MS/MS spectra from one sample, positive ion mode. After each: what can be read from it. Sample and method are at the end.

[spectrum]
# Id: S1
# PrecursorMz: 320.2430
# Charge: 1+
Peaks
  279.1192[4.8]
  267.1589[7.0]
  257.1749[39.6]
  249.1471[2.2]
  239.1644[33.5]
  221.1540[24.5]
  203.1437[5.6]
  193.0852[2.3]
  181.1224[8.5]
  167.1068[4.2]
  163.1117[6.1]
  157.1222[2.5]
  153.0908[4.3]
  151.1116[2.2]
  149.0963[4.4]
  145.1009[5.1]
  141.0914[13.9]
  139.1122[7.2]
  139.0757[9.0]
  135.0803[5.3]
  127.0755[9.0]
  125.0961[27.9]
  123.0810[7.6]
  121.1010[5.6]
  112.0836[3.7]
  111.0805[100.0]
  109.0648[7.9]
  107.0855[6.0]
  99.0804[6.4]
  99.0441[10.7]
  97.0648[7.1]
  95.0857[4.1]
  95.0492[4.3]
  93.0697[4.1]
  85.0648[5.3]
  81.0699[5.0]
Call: C16H34NO5+; most likely C16H30O5 as [M+NH4]+. No structure assigned. RT 2.2 min.
Peak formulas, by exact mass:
  257.1749 = C14H25O4+
  239.1644 = C14H23O3+
  221.1540 = C14H21O2+
  203.1437 = C14H19O+
  167.1068 = C10H15O2+
  163.1117 = C11H15O+
  153.0908 = C9H13O2+
  149.0963 = C10H13O+
  145.1009 = C11H13+
  141.0914 = C8H13O2+
  139.1122 = C9H15O+
  139.0757 = C8H11O2+
  135.0803 = C9H11O+
  127.0755 = C7H11O2+
  111.0805 = C7H11O+
  109.0648 = C7H9O+
  107.0855 = C8H11+
  99.0804 = C6H11O+
  99.0441 = C5H7O2+
  97.0648 = C6H9O+
  95.0857 = C7H11+
  95.0492 = C6H7O+
  93.0697 = C7H9+
  85.0648 = C5H9O+
  81.0699 = C6H9+

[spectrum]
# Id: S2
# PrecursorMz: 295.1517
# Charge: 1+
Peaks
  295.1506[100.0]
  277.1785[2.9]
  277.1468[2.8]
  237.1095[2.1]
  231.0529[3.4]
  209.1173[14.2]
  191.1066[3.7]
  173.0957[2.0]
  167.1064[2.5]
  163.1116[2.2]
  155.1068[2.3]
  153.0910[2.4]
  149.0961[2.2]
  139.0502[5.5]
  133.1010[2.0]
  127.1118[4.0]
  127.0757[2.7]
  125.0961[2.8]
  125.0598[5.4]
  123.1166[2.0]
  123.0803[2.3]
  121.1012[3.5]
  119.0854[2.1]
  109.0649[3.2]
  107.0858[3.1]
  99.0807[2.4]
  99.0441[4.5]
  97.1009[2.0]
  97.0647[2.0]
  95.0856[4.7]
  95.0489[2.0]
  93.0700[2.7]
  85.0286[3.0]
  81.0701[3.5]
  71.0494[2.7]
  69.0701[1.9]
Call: C14H24NaO5+; most likely C14H24O5 as [M+Na]+. No structure assigned. A better scan would help confirm this. RT 2.3 min.
Peak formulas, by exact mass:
  295.1506 = C14H24NaO5+ precursor
  237.1095 = C11H18NaO4+
  209.1173 = C12H17O3+
  191.1066 = C12H15O2+
  173.0957 = C12H13O+
  167.1064 = C10H15O2+
  163.1116 = C11H15O+
  155.1068 = C9H15O2+
  153.0910 = C9H13O2+
  149.0961 = C10H13O+
  127.1118 = C8H15O+
  127.0757 = C7H11O2+
  125.0598 = C7H9O2+
  123.1166 = C9H15+
  119.0854 = C9H11+
  109.0649 = C7H9O+
  107.0858 = C8H11+
  99.0807 = C6H11O+
  99.0441 = C5H7O2+
  97.1009 = C7H13+
  97.0647 = C6H9O+
  95.0856 = C7H11+
  95.0489 = C6H7O+
  93.0700 = C7H9+
  85.0286 = C4H5O2+
  81.0701 = C6H9+
  71.0494 = C4H7O+
  69.0701 = C5H9+

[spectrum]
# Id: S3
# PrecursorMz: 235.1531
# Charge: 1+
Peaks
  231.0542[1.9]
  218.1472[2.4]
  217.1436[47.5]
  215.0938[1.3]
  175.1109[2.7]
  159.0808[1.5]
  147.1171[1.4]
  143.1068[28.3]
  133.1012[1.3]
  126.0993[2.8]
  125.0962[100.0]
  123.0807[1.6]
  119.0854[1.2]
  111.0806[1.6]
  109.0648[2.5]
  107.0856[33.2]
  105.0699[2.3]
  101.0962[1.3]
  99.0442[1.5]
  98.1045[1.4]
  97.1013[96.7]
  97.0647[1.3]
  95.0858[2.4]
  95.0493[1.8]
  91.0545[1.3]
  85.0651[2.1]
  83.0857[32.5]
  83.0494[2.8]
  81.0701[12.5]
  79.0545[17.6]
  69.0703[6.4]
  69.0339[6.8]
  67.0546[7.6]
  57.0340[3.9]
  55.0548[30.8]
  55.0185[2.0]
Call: A weak lead: MG 8:0;O, C11H22O5, [M+H]+. RT 2.3 min.
Peak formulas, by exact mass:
  217.1436 = C11H21O4+
  143.1068 = C8H15O2+
  107.0856 = C8H11+
  97.1013 = C7H13+
  83.0857 = C6H11+
  81.0701 = C6H9+
  79.0545 = C6H7+
  69.0703 = C5H9+
  69.0339 = C4H5O+
  67.0546 = C5H7+
  55.0548 = C4H7+

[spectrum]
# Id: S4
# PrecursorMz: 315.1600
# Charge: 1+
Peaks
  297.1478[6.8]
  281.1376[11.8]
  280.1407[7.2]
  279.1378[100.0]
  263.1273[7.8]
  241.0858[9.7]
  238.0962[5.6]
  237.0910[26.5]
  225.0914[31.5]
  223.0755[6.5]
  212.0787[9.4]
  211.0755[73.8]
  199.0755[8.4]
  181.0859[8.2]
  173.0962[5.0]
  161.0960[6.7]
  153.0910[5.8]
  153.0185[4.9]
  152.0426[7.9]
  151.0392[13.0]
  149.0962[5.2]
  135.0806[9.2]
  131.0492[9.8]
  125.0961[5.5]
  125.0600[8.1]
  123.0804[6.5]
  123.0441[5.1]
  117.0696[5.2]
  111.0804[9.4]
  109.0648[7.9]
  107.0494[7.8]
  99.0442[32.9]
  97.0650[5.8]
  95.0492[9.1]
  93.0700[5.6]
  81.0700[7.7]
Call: C19H23O4+; most likely C19H22O4 as [M+H]+. No structure assigned. RT 2.4 min.
Peak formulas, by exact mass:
  297.1478 = C19H21O3+
  279.1378 = C19H19O2+
  263.1273 = C15H19O4+
  241.0858 = C15H13O3+
  237.0910 = C16H13O2+
  225.0914 = C15H13O2+
  211.0755 = C14H11O2+
  199.0755 = C13H11O2+
  181.0859 = C10H13O3+
  173.0962 = C12H13O+
  161.0960 = C11H13O+
  153.0910 = C9H13O2+
  153.0185 = C7H5O4+
  151.0392 = C8H7O3+
  149.0962 = C10H13O+
  135.0806 = C9H11O+
  131.0492 = C9H7O+
  125.0600 = C7H9O2+
  123.0441 = C7H7O2+
  117.0696 = C9H9+
  111.0804 = C7H11O+
  109.0648 = C7H9O+
  107.0494 = C7H7O+
  99.0442 = C5H7O2+
  97.0650 = C6H9O+
  95.0492 = C6H7O+
  93.0700 = C7H9+
  81.0700 = C6H9+

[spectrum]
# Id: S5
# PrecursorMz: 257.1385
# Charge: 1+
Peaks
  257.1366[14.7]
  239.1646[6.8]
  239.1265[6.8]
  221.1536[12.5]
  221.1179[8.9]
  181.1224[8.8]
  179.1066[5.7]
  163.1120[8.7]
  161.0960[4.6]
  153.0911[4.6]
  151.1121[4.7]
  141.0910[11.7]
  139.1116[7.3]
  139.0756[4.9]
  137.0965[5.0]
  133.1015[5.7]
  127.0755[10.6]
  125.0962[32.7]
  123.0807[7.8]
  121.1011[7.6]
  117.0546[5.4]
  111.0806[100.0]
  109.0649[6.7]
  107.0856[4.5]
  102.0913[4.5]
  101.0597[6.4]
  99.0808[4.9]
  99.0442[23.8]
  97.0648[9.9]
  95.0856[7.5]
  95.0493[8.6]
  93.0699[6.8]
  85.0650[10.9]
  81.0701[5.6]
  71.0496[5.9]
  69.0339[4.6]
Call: C13H21O5+; most likely C13H20O5 as [M+H]+. No structure assigned. A better scan would help confirm this. RT 2.2 min.
Peak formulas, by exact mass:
  257.1366 = C13H21O5+ precursor
  221.1179 = C13H17O3+
  181.1224 = C11H17O2+
  179.1066 = C11H15O2+
  163.1120 = C11H15O+
  161.0960 = C11H13O+
  153.0911 = C9H13O2+
  151.1121 = C10H15O+
  141.0910 = C8H13O2+
  139.1116 = C9H15O+
  139.0756 = C8H11O2+
  137.0965 = C9H13O+
  127.0755 = C7H11O2+
  117.0546 = C5H9O3+
  111.0806 = C7H11O+
  109.0649 = C7H9O+
  107.0856 = C8H11+
  101.0597 = C5H9O2+
  99.0808 = C6H11O+
  99.0442 = C5H7O2+
  97.0648 = C6H9O+
  95.0856 = C7H11+
  95.0493 = C6H7O+
  93.0699 = C7H9+
  85.0650 = C5H9O+
  81.0701 = C6H9+
  71.0496 = C4H7O+
  69.0339 = C4H5O+
Possible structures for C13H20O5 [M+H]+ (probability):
  2-[4-(3-Hydroxypropyl)-2-methoxyphenoxy]-1,3-propanediol, COc1cc(CCCO)ccc1OC(CO)CO, p=0.18
  other, p=0.82

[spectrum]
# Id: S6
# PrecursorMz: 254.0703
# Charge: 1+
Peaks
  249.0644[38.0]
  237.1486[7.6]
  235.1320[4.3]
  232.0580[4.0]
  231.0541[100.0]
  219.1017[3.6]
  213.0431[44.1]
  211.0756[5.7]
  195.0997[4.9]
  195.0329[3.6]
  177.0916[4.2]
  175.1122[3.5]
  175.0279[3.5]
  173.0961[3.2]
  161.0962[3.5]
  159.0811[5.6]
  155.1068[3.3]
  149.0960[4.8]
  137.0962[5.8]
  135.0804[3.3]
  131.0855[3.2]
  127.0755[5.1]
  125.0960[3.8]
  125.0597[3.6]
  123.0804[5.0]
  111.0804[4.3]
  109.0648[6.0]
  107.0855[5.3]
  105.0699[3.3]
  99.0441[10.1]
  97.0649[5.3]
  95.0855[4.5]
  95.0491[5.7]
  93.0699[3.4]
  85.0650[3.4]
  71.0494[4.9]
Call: Reads as metal adduct ion. RT 2.3 min.

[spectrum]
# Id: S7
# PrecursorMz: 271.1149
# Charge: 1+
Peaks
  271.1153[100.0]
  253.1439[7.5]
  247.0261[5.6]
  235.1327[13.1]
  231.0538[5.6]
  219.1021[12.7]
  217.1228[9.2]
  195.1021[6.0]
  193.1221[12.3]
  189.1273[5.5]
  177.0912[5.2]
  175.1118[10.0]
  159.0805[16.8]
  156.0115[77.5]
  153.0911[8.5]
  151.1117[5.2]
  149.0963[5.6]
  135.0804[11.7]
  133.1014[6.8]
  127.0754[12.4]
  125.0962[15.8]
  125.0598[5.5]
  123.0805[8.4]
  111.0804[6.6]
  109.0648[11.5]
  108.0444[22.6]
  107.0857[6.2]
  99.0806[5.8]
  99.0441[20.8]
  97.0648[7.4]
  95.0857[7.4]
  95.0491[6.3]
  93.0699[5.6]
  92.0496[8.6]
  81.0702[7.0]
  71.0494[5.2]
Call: Best ion formula, uncertain: C11H20NaO6+. This ion alone may not settle the call. RT 2.3 min.

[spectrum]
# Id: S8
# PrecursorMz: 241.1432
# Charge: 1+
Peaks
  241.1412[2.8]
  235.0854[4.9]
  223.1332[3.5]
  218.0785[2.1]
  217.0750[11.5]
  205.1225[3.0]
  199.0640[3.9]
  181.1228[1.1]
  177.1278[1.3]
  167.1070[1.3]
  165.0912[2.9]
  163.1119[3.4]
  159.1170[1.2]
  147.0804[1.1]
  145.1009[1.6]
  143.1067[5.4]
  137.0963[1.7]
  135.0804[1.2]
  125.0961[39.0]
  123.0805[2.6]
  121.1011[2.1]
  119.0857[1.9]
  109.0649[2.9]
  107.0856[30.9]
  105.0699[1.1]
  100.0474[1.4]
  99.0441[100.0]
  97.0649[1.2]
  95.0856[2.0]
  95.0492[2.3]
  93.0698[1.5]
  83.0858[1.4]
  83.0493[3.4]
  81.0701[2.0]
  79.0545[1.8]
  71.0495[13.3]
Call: C13H21O4+; most likely C13H20O4 as [M+H]+. No structure assigned. RT 2.3 min.
Peak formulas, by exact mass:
  241.1412 = C13H21O4+ precursor
  143.1067 = C8H15O2+
  107.0856 = C8H11+
  99.0441 = C5H7O2+
  71.0495 = C4H7O+
Possible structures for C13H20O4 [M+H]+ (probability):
  6,6-dimethylundecane-2,5,7,10-tetrone, CC(=O)CCC(=O)C(C)(C)C(=O)CCC(C)=O (in silico), p=0.13
  tridecane-2,5,9,12-tetrone, CC(=O)CCC(=O)CCCC(=O)CCC(C)=O, p=0.08
  CC12CCC3(OO1)C(C)(C)CCC(=O)C3(C)O2, p=0.03
  other, p=0.76

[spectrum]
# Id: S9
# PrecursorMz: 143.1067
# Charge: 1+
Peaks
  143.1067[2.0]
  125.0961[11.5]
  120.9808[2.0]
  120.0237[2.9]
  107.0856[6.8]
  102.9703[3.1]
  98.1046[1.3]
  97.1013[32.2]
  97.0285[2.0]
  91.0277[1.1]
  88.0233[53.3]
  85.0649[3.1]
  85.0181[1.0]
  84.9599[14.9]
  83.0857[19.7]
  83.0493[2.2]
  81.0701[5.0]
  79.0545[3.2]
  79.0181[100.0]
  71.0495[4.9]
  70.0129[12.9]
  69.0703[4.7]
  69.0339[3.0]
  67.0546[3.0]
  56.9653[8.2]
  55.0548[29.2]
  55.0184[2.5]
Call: Composition C8H15O2+; not identified further. Possibly formed in the source. Much of the strong signal is not assigned to this ion. RT 2.4 min.

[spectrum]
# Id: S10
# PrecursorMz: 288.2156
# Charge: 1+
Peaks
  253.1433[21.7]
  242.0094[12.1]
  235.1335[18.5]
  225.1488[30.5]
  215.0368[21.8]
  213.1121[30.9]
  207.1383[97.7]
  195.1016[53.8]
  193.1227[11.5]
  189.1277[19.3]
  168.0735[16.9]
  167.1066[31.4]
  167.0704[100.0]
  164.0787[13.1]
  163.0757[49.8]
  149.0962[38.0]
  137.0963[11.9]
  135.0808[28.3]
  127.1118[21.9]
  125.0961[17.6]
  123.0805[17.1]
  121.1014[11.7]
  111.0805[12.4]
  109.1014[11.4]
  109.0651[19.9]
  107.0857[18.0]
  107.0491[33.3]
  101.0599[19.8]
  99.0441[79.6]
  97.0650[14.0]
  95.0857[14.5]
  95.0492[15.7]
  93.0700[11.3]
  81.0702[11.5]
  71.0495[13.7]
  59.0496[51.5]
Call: C15H30NO4+; most likely C15H26O4 as [M+NH4]+. No structure assigned. A better scan would help confirm this. RT 2.3 min.
Peak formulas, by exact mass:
  225.1488 = C13H21O3+
  207.1383 = C13H19O2+
  193.1227 = C12H17O2+
  189.1277 = C13H17O+
  149.0962 = C10H13O+
  137.0963 = C9H13O+
  135.0808 = C9H11O+
  127.1118 = C8H15O+
  111.0805 = C7H11O+
  109.1014 = C8H13+
  109.0651 = C7H9O+
  107.0857 = C8H11+
  107.0491 = C7H7O+
  101.0599 = C5H9O2+
  99.0441 = C5H7O2+
  97.0650 = C6H9O+
  95.0857 = C7H11+
  95.0492 = C6H7O+
  93.0700 = C7H9+
  81.0702 = C6H9+
  71.0495 = C4H7O+
  59.0496 = C3H7O+

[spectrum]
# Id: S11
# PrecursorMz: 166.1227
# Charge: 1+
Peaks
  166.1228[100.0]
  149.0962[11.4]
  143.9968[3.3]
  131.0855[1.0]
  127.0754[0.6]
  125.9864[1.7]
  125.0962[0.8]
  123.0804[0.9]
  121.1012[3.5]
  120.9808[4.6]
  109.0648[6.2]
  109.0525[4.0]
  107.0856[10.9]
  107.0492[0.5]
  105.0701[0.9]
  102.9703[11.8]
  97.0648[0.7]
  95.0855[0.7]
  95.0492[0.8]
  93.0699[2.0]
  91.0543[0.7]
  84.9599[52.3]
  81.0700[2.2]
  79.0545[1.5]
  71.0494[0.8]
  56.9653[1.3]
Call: Composition C10H16NO+; not identified further. RT 2.3 min.

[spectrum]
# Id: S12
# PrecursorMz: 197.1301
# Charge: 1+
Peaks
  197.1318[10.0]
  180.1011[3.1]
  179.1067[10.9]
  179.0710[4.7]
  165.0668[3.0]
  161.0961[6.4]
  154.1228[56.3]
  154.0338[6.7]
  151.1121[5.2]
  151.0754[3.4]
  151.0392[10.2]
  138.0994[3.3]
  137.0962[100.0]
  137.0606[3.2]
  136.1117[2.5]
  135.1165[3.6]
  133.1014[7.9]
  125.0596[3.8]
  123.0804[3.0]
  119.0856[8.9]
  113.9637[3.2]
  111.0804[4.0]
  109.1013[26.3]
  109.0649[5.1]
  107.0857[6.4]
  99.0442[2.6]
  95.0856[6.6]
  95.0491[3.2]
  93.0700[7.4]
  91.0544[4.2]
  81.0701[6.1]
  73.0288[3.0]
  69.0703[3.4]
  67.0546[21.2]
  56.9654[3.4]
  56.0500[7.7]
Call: Small ions: 151.1121 C10H15O+, 119.0856 C9H11+, 109.1013 C8H13+, 109.0649 C7H9O+, 107.0857 C8H11+, 95.0856 C7H11+, 93.0700 C7H9+, 81.0701 C6H9+, 67.0546 C5H7+, 56.0500 C3H6N+. RT 2.2 min.

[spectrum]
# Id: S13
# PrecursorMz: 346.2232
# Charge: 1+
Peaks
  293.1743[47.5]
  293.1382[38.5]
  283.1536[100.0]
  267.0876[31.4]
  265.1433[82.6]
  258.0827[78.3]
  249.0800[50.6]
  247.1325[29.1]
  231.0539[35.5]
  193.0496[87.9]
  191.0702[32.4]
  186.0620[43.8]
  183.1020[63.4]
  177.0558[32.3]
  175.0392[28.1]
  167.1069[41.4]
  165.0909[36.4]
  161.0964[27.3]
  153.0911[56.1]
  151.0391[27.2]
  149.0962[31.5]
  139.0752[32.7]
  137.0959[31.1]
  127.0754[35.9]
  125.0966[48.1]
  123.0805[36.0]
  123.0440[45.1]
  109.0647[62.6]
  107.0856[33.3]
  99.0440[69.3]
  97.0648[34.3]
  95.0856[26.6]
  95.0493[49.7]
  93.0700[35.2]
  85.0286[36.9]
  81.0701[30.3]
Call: Best ion formula, uncertain: C17H32NO6+. A better scan would help confirm this. RT 2.3 min.
Peak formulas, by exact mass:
  293.1743 = C17H25O4+
  283.1536 = C15H23O5+
  265.1433 = C15H21O4+
  247.1325 = C15H19O3+
  183.1020 = C10H15O3+
  175.0392 = C10H7O3+
  167.1069 = C10H15O2+
  165.0909 = C10H13O2+
  161.0964 = C11H13O+
  153.0911 = C9H13O2+
  151.0391 = C8H7O3+
  149.0962 = C10H13O+
  139.0752 = C8H11O2+
  137.0959 = C9H13O+
  127.0754 = C7H11O2+
  123.0440 = C7H7O2+
  109.0647 = C7H9O+
  107.0856 = C8H11+
  99.0440 = C5H7O2+
  97.0648 = C6H9O+
  95.0856 = C7H11+
  95.0493 = C6H7O+
  93.0700 = C7H9+
  85.0286 = C4H5O2+
  81.0701 = C6H9+

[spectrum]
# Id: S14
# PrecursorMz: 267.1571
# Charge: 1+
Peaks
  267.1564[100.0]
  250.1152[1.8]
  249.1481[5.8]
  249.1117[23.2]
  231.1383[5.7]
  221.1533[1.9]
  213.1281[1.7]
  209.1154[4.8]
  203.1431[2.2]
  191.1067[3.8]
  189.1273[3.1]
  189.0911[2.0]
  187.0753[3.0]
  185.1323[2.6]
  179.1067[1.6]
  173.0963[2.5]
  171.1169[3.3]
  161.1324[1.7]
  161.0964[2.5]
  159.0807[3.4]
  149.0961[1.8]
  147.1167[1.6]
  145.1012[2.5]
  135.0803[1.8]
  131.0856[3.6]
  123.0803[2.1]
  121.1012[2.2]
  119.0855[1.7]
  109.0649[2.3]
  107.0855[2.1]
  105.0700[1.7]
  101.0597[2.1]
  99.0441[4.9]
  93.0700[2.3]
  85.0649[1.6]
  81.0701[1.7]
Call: Composition C13H24NaO4+; not identified further. This ion alone may not settle the call. RT 2.3 min.

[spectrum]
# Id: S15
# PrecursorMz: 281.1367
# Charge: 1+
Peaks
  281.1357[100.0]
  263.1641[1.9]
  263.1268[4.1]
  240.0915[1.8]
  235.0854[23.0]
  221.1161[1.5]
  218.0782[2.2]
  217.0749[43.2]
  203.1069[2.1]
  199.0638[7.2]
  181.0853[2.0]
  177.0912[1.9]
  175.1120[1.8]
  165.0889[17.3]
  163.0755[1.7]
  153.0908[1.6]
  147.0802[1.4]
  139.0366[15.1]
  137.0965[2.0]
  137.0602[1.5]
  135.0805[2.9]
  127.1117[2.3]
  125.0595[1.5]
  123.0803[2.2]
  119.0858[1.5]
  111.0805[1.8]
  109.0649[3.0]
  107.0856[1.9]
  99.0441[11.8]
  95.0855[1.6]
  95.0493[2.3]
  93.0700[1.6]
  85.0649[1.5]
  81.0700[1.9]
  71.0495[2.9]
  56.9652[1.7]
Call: Best ion formula, uncertain: C13H22NaO5+. This ion alone may not settle the call. RT 2.4 min.

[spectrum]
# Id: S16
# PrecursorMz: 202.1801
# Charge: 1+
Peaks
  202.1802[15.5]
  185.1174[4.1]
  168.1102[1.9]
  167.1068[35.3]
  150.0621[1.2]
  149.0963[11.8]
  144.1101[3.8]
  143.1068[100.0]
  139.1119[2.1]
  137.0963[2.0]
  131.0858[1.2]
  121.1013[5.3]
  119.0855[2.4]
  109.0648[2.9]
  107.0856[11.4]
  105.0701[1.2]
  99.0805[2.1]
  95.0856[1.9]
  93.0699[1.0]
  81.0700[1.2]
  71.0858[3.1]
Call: Likely Hexanoylcholine, CCCCCC(=O)OCC[N+](C)(C)C (C11H24NO2, [M]+). Class: Organonitrogen compounds. RT 2.3 min.
Peak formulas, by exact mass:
  202.1802 = C11H24NO2+ precursor
  143.1068 = C8H15O2+ (*CCOC(=O)CCCCC)
  107.0856 = C8H11+
Possible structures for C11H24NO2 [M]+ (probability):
  Hexanoylcholine, CCCCCC(=O)OCC[N+](C)(C)C, p=0.72
  other, p=0.28

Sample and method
Source: Homo sapiens
MS platform: Q Exactive
Sample: clinical group: healthy; extract: ethanol-water (9:1); material: nasal cavity; method: C18 positive ESI, Q Exactive
Study: Amerindians UrbanizationGradient
